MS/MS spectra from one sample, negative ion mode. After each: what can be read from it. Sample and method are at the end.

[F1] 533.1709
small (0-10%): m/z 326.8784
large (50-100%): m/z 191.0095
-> Tentative formulas, best first: C32H25N2O6- 0.19. The spectrum may be mixed. RT 937 s. Energy setting: 35.

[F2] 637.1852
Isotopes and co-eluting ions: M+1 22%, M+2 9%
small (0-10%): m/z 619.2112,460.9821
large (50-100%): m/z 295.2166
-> Tentative formulas, best first: C21H38N2O18P- 0.15. RT 854 s. Energy setting: 35.

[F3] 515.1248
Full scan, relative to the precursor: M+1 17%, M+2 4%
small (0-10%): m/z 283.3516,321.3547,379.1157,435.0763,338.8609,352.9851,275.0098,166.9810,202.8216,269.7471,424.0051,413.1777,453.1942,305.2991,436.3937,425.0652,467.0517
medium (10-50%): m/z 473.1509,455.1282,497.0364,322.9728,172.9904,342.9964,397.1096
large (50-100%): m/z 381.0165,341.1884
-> Tentative composition C18H27O17-. This ion alone may not settle the call. Much of the strong signal is not assigned to this ion. RT 900 s. Energy setting: 35.

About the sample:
Listed for the study as a whole: Petroselinum crispum, blank sample
Acquired on: LTQ-FT (Thermo Fisher Scientific)
Sample metadata: cultivar: Paramount; organism: Petroselinum crispum; tissue: shoot; treatment: greenhouse grown, 15N labeled
Title: LC-MS analysis of parsley
